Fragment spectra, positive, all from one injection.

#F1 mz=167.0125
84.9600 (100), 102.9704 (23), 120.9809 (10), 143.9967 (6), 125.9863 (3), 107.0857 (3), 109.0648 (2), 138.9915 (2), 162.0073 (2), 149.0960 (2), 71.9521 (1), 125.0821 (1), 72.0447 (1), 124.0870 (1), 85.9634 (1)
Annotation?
Reads as inorganic or metal-containing ion. It comes off at 608 s.

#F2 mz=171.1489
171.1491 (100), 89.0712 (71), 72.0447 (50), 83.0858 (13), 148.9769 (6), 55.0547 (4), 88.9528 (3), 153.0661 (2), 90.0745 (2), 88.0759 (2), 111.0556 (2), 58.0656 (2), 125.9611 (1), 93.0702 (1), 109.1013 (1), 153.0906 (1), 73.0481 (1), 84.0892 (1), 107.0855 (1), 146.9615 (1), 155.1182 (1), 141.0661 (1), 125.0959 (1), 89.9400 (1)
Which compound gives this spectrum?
C9H19N2O+; most likely C9H18N2O as [M+H]+. No structure assigned. It comes off at 609 s.
Possible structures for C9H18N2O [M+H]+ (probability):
  3-Cyclohexyl-1,1-dimethylurea, CN(C)C(=O)NC1CCCCC1, p=0.14
  none of these, p=0.86
Annotated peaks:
  55.0547 C4H7+ (loss of C5H12N2O)
  72.0447 C3H6NO+ (loss of C6H13N)
  83.0858 C6H11+ (loss of C3H8N2O)
  89.0712 C3H9N2O+ (loss of C6H10)
  171.1491 precursor

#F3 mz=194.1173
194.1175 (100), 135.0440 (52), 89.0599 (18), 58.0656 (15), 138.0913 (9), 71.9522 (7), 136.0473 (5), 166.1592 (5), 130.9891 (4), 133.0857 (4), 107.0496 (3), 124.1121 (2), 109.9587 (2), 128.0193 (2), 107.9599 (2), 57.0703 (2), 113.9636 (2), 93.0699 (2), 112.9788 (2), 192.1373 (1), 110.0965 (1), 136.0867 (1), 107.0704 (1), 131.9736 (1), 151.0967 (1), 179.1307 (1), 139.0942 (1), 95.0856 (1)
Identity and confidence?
C11H16NO2+; most likely C11H15NO2 as [M+H]+. No structure assigned. It comes off at 610 s.
Annotated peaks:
  58.0656 C3H8N+ (loss of C8H8O2)
  107.0496 C7H7O+ (loss of C4H9NO)
  124.1121 C8H14N+ (loss of C3H2O2)
  135.0440 C8H7O2+ (loss of C3H9N)
  138.0913 C8H12NO+ (loss of C3H4O)
  194.1175 precursor

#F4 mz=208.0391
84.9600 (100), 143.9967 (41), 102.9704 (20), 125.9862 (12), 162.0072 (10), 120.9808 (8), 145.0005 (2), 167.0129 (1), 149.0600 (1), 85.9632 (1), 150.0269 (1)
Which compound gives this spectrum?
Probably not a sample metabolite as such: calcium adduct ion, CaC7H10N3O2+. It comes off at 611 s.

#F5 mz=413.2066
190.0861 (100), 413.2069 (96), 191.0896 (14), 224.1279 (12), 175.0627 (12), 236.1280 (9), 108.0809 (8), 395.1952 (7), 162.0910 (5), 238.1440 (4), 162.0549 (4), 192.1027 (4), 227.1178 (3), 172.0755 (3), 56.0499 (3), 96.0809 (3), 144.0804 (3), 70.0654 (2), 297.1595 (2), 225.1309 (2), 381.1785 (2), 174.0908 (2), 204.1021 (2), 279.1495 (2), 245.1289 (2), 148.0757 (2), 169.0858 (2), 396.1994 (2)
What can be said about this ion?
[M+H]+ of C23H28N2O5; a weak lead is C=CC1CN2CCC3(O)C(=Nc4cccc(OC)c43)C2CC1C(=COC)C(=O)OC or something close to it. It comes off at 611 s.
Annotated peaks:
  108.0809 C7H10N+
  162.0910 C10H12NO+
  175.0627 C10H9NO2+•
  190.0861 C11H12NO2+
  224.1279 C12H18NO3+ (loss of C11H11NO2)
  236.1280 C13H18NO3+ (loss of C10H11NO2)
  238.1440 C13H20NO3+ (loss of C10H9NO2)
  395.1952 C23H27N2O4+ (loss of H2O)
  413.2069 precursor

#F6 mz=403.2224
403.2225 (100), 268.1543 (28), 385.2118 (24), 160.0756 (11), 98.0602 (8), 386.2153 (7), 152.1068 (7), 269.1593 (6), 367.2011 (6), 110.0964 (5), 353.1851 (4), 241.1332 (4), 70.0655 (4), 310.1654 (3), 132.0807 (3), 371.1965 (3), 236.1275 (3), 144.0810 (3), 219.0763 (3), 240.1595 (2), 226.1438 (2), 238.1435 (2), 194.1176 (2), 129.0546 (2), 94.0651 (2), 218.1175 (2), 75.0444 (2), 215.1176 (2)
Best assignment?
C22H31N2O5+; most likely C22H30N2O5 as [M+H]+. No structure assigned. It comes off at 611 s.
Annotated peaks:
  70.0655 C4H8N+
  75.0444 C3H7O2+
  94.0651 C6H8N+
  98.0602 C5H8NO+
  110.0964 C7H12N+
  129.0546 C6H9O3+
  132.0807 C9H10N+
  144.0810 C10H10N+
  152.1068 C9H14NO+
  160.0756 C10H10NO+
  194.1176 C11H16NO2+
  215.1176 C13H15N2O+ (loss of C9H16O4)
  218.1175 C13H16NO2+ (loss of C9H15NO3)
  219.0763 C11H11N2O3+ (loss of C11H20O2)
  226.1438 C12H20NO3+ (loss of C10H11NO2)
  236.1275 C13H18NO3+ (loss of C9H13NO2)
  238.1435 C13H20NO3+ (loss of C9H11NO2)
  240.1595 C13H22NO3+ (loss of C9H9NO2)
  241.1332 C15H17N2O+ (loss of C7H14O4)
  268.1543 C14H22NO4+ (loss of C8H9NO)
  310.1654 C16H24NO5+ (loss of C6H7N)
  353.1851 C21H25N2O3+ (loss of CH6O2)
  367.2011 C22H27N2O3+ (loss of 2 H2O)
  371.1965 C21H27N2O4+ (loss of CH4O)
  385.2118 C22H29N2O4+ (loss of H2O)
  403.2225 precursor

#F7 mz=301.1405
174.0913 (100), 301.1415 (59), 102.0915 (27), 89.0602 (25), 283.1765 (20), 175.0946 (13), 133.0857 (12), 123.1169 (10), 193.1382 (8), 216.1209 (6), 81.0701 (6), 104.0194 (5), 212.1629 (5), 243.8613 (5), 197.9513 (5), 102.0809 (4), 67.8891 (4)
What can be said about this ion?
Fragments with one fitting formula: 123.1169 C9H15+, 89.0602 C4H9O2+, 81.0701 C6H9+. It comes off at 611 s.

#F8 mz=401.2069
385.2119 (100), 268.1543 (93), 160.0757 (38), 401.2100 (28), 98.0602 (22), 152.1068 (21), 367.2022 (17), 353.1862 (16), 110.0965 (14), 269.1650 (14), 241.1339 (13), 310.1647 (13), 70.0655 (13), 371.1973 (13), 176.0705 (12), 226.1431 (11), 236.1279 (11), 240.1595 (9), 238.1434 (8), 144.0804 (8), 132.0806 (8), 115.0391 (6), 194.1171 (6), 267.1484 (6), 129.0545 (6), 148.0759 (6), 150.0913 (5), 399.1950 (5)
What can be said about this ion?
C22H29N2O5+; most likely C22H28N2O5 as [M+H]+. No structure assigned. It comes off at 612 s.
Annotated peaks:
  70.0655 C4H8N+
  98.0602 C5H8NO+
  110.0965 C7H12N+
  115.0391 C5H7O3+
  129.0545 C6H9O3+
  132.0806 C9H10N+
  144.0804 C10H10N+
  148.0759 C9H10NO+
  150.0913 C9H12NO+
  152.1068 C9H14NO+
  160.0757 C10H10NO+
  176.0705 C10H10NO2+
  194.1171 C11H16NO2+
  226.1431 C12H20NO3+ (loss of C10H9NO2)
  236.1279 C13H18NO3+ (loss of C9H11NO2)
  238.1434 C13H20NO3+ (loss of C9H9NO2)
  240.1595 C13H22NO3+ (loss of C9H7NO2)
  241.1339 C15H17N2O+ (loss of C7H12O4)
  267.1484 C17H19N2O+ (loss of C5H10O4)
  268.1543 C14H22NO4+ (loss of C8H7NO)
  269.1650 C17H21N2O+ (loss of C5H8O4)
  310.1647 C16H24NO5+ (loss of C6H5N)
  353.1862 C21H25N2O3+ (loss of CH4O2)
  371.1973 C21H27N2O4+ (loss of CH2O)
  401.2100 precursor

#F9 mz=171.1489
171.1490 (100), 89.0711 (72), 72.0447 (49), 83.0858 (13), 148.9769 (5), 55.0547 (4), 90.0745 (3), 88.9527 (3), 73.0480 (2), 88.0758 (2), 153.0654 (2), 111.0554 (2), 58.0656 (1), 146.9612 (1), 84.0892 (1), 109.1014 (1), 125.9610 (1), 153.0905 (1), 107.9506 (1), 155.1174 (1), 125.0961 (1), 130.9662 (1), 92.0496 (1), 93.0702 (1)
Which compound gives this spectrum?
C9H19N2O+; most likely C9H18N2O as [M+H]+. No structure assigned. It comes off at 613 s.
Possible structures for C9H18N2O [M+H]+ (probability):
  3-Cyclohexyl-1,1-dimethylurea, CN(C)C(=O)NC1CCCCC1, p=0.14
  none of these, p=0.86
Annotated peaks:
  55.0547 C4H7+ (loss of C5H12N2O)
  72.0447 C3H6NO+ (loss of C6H13N)
  83.0858 C6H11+ (loss of C3H8N2O)
  89.0711 C3H9N2O+ (loss of C6H10)
  171.1490 precursor

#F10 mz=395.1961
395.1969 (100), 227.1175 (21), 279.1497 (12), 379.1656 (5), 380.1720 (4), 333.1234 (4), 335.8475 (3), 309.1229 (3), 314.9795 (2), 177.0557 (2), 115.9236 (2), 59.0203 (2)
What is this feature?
C23H27N2O4+; most likely C23H26N2O4 as [M+H]+. No structure assigned. It comes off at 613 s.
Possible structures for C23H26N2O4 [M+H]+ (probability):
  C=CC1CN2C=Cc3c([nH]c4cccc(OC)c34)C2CC1C(=COC)C(=O)OC (in silico), p=0.11
  none of these, p=0.89
Annotated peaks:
  177.0557 C10H9O3+
  227.1175 C14H15N2O+ (loss of C9H12O3)
  279.1497 C18H19N2O+ (loss of C5H8O3)
  309.1229 C18H17N2O3+ (loss of C5H10O)
  333.1234 C20H17N2O3+ (loss of C3H10O)
  379.1656 C22H23N2O4+ (loss of CH4)
  380.1720 C22H24N2O4+•
  395.1969 precursor

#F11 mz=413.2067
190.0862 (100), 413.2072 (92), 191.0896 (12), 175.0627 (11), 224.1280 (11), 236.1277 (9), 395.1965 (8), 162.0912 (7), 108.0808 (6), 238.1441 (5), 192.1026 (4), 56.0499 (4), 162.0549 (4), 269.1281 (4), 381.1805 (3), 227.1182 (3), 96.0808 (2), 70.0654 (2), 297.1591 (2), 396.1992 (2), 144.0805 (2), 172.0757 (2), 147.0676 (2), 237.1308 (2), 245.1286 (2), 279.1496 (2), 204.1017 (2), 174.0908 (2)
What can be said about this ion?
[M+H]+ of C23H28N2O5; a weak lead is C=CC1CN2CCC3(O)C(=Nc4cccc(OC)c43)C2CC1C(=COC)C(=O)OC or something close to it. It comes off at 615 s.
Annotated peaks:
  56.0499 C3H6N+
  108.0808 C7H10N+
  162.0912 C10H12NO+
  175.0627 C10H9NO2+•
  190.0862 C11H12NO2+
  192.1026 C11H14NO2+
  224.1280 C12H18NO3+ (loss of C11H11NO2)
  236.1277 C13H18NO3+ (loss of C10H11NO2)
  238.1441 C13H20NO3+ (loss of C10H9NO2)
  395.1965 C23H27N2O4+ (loss of H2O)
  413.2072 precursor

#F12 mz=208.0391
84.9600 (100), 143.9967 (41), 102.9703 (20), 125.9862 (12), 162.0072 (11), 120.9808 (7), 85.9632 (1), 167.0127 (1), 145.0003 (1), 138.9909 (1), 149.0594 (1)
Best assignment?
Probably not a sample metabolite as such: calcium adduct ion, CaC7H10N3O2+. It comes off at 615 s.

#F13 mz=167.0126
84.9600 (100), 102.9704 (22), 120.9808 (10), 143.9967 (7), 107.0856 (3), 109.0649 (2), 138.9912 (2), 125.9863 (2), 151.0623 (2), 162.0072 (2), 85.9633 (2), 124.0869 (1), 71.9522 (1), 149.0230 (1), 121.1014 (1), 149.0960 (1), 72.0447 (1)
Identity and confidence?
Reads as inorganic or metal-containing ion. It comes off at 616 s.

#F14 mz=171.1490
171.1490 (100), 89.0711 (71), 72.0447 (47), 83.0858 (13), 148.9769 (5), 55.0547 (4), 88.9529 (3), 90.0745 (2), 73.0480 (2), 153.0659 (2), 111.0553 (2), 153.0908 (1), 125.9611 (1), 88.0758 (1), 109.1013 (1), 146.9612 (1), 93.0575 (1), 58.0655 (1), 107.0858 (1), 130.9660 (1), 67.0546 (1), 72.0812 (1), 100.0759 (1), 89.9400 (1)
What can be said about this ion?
C9H19N2O+; most likely C9H18N2O as [M+H]+. No structure assigned. It comes off at 617 s.
Possible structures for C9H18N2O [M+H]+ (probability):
  3-Cyclohexyl-1,1-dimethylurea, CN(C)C(=O)NC1CCCCC1, p=0.14
  none of these, p=0.86
Annotated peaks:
  55.0547 C4H7+ (loss of C5H12N2O)
  72.0447 C3H6NO+ (loss of C6H13N)
  83.0858 C6H11+ (loss of C3H8N2O)
  89.0711 C3H9N2O+ (loss of C6H10)
  171.1490 precursor

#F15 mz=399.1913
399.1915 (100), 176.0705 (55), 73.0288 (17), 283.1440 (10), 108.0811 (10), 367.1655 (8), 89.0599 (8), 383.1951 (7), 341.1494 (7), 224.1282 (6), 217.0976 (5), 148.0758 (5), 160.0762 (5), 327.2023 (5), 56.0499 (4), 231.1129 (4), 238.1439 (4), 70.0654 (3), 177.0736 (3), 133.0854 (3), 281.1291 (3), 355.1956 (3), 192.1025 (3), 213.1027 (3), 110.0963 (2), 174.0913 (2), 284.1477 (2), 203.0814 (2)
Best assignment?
[M+H]+ of C22H26N2O5; a weak lead is C=CC1CN2CCC3(C(=O)Nc4cc(O)ccc43)C2CC1C(=COC)C(=O)OC or something close to it. It comes off at 618 s.
Annotated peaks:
  56.0499 C3H6N+
  70.0654 C4H8N+
  73.0288 C3H5O2+
  108.0811 C7H10N+
  110.0963 C7H12N+
  148.0758 C9H10NO+
  160.0762 C10H10NO+
  174.0913 C11H12NO+
  176.0705 C10H10NO2+
  192.1025 C11H14NO2+
  203.0814 C11H11N2O2+ (loss of C11H16O3)
  213.1027 C13H13N2O+ (loss of C9H14O4)
  217.0976 C12H13N2O2+ (loss of C10H14O3)
  224.1282 C12H18NO3+ (loss of C10H9NO2)
  231.1129 C13H15N2O2+ (loss of C9H12O3)
  238.1439 C13H20NO3+ (loss of C9H7NO2)
  281.1291 C17H17N2O2+ (loss of C5H10O3)
  283.1440 C17H19N2O2+ (loss of C5H8O3)
  341.1494 C19H21N2O4+ (loss of C3H6O)
  367.1655 C21H23N2O4+ (loss of CH4O)
  399.1915 precursor

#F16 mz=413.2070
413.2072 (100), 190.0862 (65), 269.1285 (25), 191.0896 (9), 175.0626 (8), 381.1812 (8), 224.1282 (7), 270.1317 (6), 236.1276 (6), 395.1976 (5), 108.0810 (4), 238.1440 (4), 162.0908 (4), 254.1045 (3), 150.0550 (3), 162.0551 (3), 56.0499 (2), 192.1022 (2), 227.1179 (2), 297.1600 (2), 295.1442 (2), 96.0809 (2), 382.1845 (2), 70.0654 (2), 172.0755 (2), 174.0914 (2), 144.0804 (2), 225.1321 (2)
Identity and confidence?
[M+H]+ of C23H28N2O5; a weak lead is C=CC1CN2CCC3(O)C(=Nc4cccc(OC)c43)C2CC1C(=COC)C(=O)OC or something close to it. It comes off at 619 s.
Annotated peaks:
  108.0810 C7H10N+
  150.0550 C8H8NO2+
  162.0551 C9H8NO2+
  162.0908 C10H12NO+
  175.0626 C10H9NO2+•
  190.0862 C11H12NO2+
  224.1282 C12H18NO3+ (loss of C11H11NO2)
  236.1276 C13H18NO3+ (loss of C10H11NO2)
  238.1440 C13H20NO3+ (loss of C10H9NO2)
  269.1285 C16H17N2O2+ (loss of C7H12O3)
  381.1812 C22H25N2O4+ (loss of CH4O)
  395.1976 C23H27N2O4+ (loss of H2O)
  413.2072 precursor

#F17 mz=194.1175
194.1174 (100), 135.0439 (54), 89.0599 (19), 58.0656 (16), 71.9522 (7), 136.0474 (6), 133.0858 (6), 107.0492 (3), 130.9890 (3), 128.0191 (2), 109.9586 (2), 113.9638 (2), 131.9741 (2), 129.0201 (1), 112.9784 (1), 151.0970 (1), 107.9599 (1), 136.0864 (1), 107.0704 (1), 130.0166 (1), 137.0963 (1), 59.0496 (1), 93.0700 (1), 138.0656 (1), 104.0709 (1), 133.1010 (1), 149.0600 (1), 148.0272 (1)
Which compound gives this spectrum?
C11H16NO2+; most likely C11H15NO2 as [M+H]+. No structure assigned. This scan alone may not settle the call. It comes off at 619 s.
Annotated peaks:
  58.0656 C3H8N+ (loss of C8H8O2)
  107.0492 C7H7O+ (loss of C4H9NO)
  135.0439 C8H7O2+ (loss of C3H9N)
  194.1174 precursor

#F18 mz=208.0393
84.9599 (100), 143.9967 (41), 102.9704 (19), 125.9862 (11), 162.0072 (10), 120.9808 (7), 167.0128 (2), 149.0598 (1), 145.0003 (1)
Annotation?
Probably not a sample metabolite as such: calcium adduct ion, CaC7H10N3O2+. It comes off at 619 s.

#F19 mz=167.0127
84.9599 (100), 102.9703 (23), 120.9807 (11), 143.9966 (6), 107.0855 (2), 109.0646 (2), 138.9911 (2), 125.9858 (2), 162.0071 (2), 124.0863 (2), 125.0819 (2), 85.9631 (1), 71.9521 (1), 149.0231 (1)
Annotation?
Reads as inorganic or metal-containing ion. It comes off at 620 s.

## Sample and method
Sample origin: Mitragyna speciosa
MS platform: Q Exactive Plus
Strain: red vein
Material: leaf
Method: positive mode, Q Exactive Plus
Data set: Mitragyna speciosa alkaloid fraction from MeOH crude extract
Keywords: Natural Product
